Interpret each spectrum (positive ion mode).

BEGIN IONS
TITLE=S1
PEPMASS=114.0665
58.9706 9
69.0705 12
72.0450 18 C3H6NO+ (loss of CH2N2)
79.0549 12
86.0605 23
86.0719 123 C3H8N3+ (loss of CO)
96.0813 27
104.0822 14
114.0665 999 C4H8N3O+ precursor
END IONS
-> Tentatively Creatinine, CN1CC(=O)NC1=N or a related isomer (C4H7N3O, [M+H]+). Likely class: Carboxylic acids and derivatives. It comes off at 19.3 min. Collision energy 30.
Ranked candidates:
0.37 Creatinine, CN1CC(=O)NC1=N as [M+H]+
0.07 Creatine, CN(CC(=O)O)C(=N)N as [M+H-H2O]+
0.56 not listed

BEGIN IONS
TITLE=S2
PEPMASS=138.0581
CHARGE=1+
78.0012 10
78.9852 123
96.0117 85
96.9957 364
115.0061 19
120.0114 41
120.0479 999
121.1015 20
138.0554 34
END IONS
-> Neutral losses: H2O to 120.0479, C3H9N to 78.9852. It comes off at 19.5 min. Collision energy 30.

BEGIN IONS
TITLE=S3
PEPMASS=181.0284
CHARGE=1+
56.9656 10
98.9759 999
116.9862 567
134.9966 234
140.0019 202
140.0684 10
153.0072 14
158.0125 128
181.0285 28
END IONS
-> Likely calcium adduct ion: CaC6H9N2O2+. It comes off at 19.4 min. Collision energy 30.

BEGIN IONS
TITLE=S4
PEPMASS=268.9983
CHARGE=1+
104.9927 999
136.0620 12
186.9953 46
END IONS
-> Likely salt cluster ion: C6H9O6Na4+. It comes off at 19.4 min. Collision energy 30.

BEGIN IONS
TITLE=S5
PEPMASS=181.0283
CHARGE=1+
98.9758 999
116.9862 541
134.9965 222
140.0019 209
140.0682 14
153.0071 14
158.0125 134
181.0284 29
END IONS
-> Likely calcium adduct ion: CaC6H9N2O2+. It comes off at 19.5 min. Collision energy 30.

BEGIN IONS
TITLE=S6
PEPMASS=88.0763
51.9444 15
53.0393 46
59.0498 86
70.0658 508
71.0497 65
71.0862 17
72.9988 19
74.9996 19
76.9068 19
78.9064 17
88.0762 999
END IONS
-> Neutral losses: NH3 to 71.0497, H2O to 70.0658. Fragments with one fitting formula: 71.0497 C4H7O+, 70.0658 C4H8N+, 59.0498 C3H7O+. Commonly read as 70.0658 (proline immonium), though other structures fit. It comes off at 19.4 min. Collision energy 30.

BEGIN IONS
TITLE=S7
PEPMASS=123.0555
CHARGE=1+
78.0345 7
80.0501 194 C5H6N+ (loss of HNCO)
96.0449 56 C5H6NO+ (loss of HCN)
106.0291 17 C6H4NO+ (loss of NH3)
123.0556 999 C6H7N2O+ precursor
END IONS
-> Tentatively Nicotinamide, NC(=O)c1cccnc1 (C6H6N2O, [M+H]+). Likely class: Pyridines and derivatives. It comes off at 19.4 min. Collision energy 30.
Ranked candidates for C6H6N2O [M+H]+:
0.64 Nicotinamide, NC(=O)c1cccnc1
0.36 not listed

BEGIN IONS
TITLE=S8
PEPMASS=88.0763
53.0393 55 C4H5+ (loss of H2O + NH3)
59.0498 95 C3H7O+ (loss of CH3N)
64.9704 15
70.0658 498 C4H8N+ (loss of H2O)
71.0498 76 C4H7O+ (loss of NH3)
72.9987 20
88.0763 999 C4H10NO+ precursor
END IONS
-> Likely formula C4H9NO ([M+H]+, ion C4H10NO+). It comes off at 19.4 min. Collision energy 30.
Ranked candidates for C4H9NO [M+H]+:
0.12 3-aminobut-3-en-2-ol, C=C(N)C(C)O
0.04 1-aminobut-3-en-1-ol, C=CCC(N)O
0.04 2-methylazetidin-2-ol, CC1(O)CCN1
0.80 not listed

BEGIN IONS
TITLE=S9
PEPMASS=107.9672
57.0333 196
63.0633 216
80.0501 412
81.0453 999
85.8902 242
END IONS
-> Not annotated. It comes off at 19.4 min. Collision energy 30.

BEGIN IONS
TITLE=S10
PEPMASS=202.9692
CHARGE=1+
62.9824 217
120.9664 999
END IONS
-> Likely salt cluster ion: C2H6O6PNa2+. It comes off at 19.4 min. Collision energy 30.

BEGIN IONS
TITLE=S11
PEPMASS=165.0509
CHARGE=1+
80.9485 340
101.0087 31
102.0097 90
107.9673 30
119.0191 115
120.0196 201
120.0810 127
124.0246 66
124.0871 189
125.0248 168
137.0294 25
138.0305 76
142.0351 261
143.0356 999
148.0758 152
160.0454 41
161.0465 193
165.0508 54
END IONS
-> Likely magnesium adduct ion: MgC6H9N2O2+. A better scan would help confirm this. It comes off at 19.4 min. Collision energy 30.

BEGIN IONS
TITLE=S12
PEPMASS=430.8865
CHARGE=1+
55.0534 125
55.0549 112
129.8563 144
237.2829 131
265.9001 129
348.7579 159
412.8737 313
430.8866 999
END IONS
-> Reads as inorganic or metal-containing ion. It comes off at 19.5 min. Collision energy 30.

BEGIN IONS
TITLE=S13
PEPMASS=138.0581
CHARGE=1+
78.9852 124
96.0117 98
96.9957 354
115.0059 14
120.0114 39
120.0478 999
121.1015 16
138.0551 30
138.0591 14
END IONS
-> Neutral losses: H2O to 120.0478, C3H9N to 78.9852. It comes off at 19.4 min. Collision energy 30.

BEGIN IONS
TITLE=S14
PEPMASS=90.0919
55.0550 22
56.0503 13
57.0581 25
70.0658 85
72.0815 999 C4H10N+ (loss of H2O)
73.0655 12
90.0919 422 C4H12NO+ precursor
END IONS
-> Likely formula C4H11NO ([M+H]+, ion C4H12NO+). It comes off at 19.4 min. Collision energy 30.
Ranked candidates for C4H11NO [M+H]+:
0.48 Dimethylethanolamine, CN(C)CCO
0.04 2-(ethylamino)ethanol, CCNCCO
0.48 not listed

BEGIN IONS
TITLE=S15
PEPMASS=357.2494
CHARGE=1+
60.0815 11 C3H10N+
70.0658 38 C4H8N+
72.0814 160 C4H10N+
84.0813 75 C5H10N+
101.1077 15 C5H13N2+
107.9672 11
124.0758 48 C7H10NO+
129.1027 22 C6H13N2O+
142.0863 140 C7H12NO2+
152.0706 49 C8H10NO2+
170.0811 40 C8H12NO3+ (loss of C9H21N3O)
224.1395 12 C11H18N3O2+ (loss of C6H15NO2)
229.1547 182 C11H21N2O3+ (loss of C6H12N2O)
242.1498 48
270.1807 18
298.1761 50
320.8591 16
357.2495 999 C17H33N4O4+ precursor
END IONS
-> Ion formula probably C17H33N4O4+. This spectrum alone may not be enough to confirm it. It comes off at 19.4 min. Collision energy 30.

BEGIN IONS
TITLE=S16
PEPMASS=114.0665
70.0660 10
72.0450 25 C3H6NO+ (loss of CH2N2)
79.0548 19
86.0605 37
86.0719 134 C3H8N3+ (loss of CO)
96.0812 19
101.8584 10
103.9890 9
114.0665 999 C4H8N3O+ precursor
END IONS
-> Tentatively Creatinine, CN1CC(=O)NC1=N or a related isomer (C4H7N3O, [M+H]+). It comes off at 19.4 min. Collision energy 30.
Ranked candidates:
0.36 Creatinine, CN1CC(=O)NC1=N as [M+H]+
0.07 Creatine, CN(CC(=O)O)C(=N)N as [M+H-H2O]+
0.57 not listed

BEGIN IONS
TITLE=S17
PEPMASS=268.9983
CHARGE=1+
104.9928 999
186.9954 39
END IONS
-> Likely salt cluster ion: C6H9O6Na4+. It comes off at 19.4 min. Collision energy 30.

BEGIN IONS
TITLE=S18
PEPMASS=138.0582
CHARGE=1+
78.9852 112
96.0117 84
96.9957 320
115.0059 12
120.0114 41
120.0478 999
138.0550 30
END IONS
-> Neutral losses: H2O to 120.0478, C3H9N to 78.9852. It comes off at 19.3 min. Collision energy 30.

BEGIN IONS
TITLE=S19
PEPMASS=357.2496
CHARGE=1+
70.0657 38 C4H8N+
72.0815 163 C4H10N+
84.0814 85 C5H10N+
101.1077 19 C5H13N2+
124.0759 47 C7H10NO+
129.1023 29 C6H13N2O+
142.0863 153 C7H12NO2+
152.0706 56 C8H10NO2+
170.0811 57 C8H12NO3+ (loss of C9H21N3O)
179.1177 10 C10H15N2O+ (loss of C7H18N2O3)
224.1395 13 C11H18N3O2+ (loss of C6H15NO2)
229.1548 185 C11H21N2O3+ (loss of C6H12N2O)
242.1499 48 C11H20N3O3+ (loss of C6H13NO)
258.1814 9 C12H24N3O3+ (loss of C5H9NO)
270.1806 18
298.1761 43
320.8590 14
357.2496 999 C17H33N4O4+ precursor
END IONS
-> Likely formula C17H32N4O4 ([M+H]+, ion C17H33N4O4+). This spectrum alone may not be enough to confirm it. It comes off at 19.3 min. Collision energy 30.

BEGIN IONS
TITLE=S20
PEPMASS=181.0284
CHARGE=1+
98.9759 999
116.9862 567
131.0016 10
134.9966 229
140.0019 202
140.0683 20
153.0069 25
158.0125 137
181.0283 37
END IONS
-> Likely calcium adduct ion: CaC6H9N2O2+. It comes off at 19.3 min. Collision energy 30.

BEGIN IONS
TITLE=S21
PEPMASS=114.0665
53.9536 11
57.0454 10 C2H5N2+ (loss of C2H3NO)
68.0501 18
69.0704 13
72.0451 15 C3H6NO+ (loss of CH2N2)
72.0814 17
79.0547 17
85.8932 12
86.0718 156 C3H8N3+ (loss of CO)
96.0812 30
99.8788 11
104.0825 13
114.0665 999 C4H8N3O+ precursor
END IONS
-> Tentatively Creatinine, CN1CC(=O)NC1=N or a related isomer (C4H7N3O, [M+H]+). Likely class: Carboxylic acids and derivatives. It comes off at 19.4 min. Collision energy 30.
Ranked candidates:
0.37 Creatinine, CN1CC(=O)NC1=N as [M+H]+
0.07 Creatine, CN(CC(=O)O)C(=N)N as [M+H-H2O]+
0.56 not listed

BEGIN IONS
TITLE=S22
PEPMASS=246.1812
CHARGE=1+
58.0659 68 C3H8N+ (loss of C8H16N2O3)
60.0815 27
78.9562 10
84.0813 19
98.0969 20
100.0762 698 C5H10NO+ (loss of C6H14N2O2)
115.1236 9
117.1025 88 C5H13N2O+ (loss of C6H11NO2)
118.0865 84 C5H12NO2+ (loss of C6H12N2O)
127.0866 10
128.0705 17
144.1018 16
169.0972 32 C8H13N2O2+ (loss of C3H11NO)
170.0809 10
187.1077 15
228.1708 29 C11H22N3O2+ (loss of H2O)
229.1550 10
246.1813 999 C11H24N3O3+ precursor
END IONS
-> Likely formula C11H24N3O3 ([M]+, ion C11H24N3O3+). Likely class: Carboxylic acids and derivatives. It comes off at 19.3 min. Collision energy 30.
Ranked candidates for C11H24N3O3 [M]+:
0.22 C[N+](C)(C)CC(=O)NCCCCC(N)C(=O)O
0.12 C[N+](C)(C)CC(=O)NC(CCCCN)C(=O)O (in silico)
0.66 not listed

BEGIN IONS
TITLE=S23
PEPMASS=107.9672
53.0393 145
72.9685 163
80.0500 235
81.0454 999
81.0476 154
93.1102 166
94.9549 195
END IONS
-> No confident match or formula. It comes off at 19.5 min. Collision energy 30.

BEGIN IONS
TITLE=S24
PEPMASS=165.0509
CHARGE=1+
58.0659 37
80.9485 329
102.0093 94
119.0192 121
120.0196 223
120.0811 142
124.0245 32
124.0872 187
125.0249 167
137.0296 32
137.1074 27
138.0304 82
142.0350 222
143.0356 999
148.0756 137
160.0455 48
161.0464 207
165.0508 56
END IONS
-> Likely magnesium adduct ion: MgC6H9N2O2+. A better scan would help confirm this. It comes off at 19.4 min. Collision energy 30.

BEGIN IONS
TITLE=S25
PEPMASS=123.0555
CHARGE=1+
78.0344 8 C5H4N+ (loss of CH3NO)
80.0501 184 C5H6N+ (loss of HNCO)
95.0609 5
96.0449 57 C5H6NO+ (loss of HCN)
106.0292 14 C6H4NO+ (loss of NH3)
123.0556 999 C6H7N2O+ precursor
END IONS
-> Tentatively Nicotinamide, NC(=O)c1cccnc1 (C6H6N2O, [M+H]+). Likely class: Pyridines and derivatives. It comes off at 19.4 min. Collision energy 30.
Ranked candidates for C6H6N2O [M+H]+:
0.64 Nicotinamide, NC(=O)c1cccnc1
0.36 not listed

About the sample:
Species: Mus musculus
Mass spectrometer: Thermo Q Exactive HF-X Orbitrap
Method: HILIC positive mode
Material: Liver
Treatment: fed (control)
Extract: acetonitrile/methanol/water 4/4/2
Genotype: wild type
Title: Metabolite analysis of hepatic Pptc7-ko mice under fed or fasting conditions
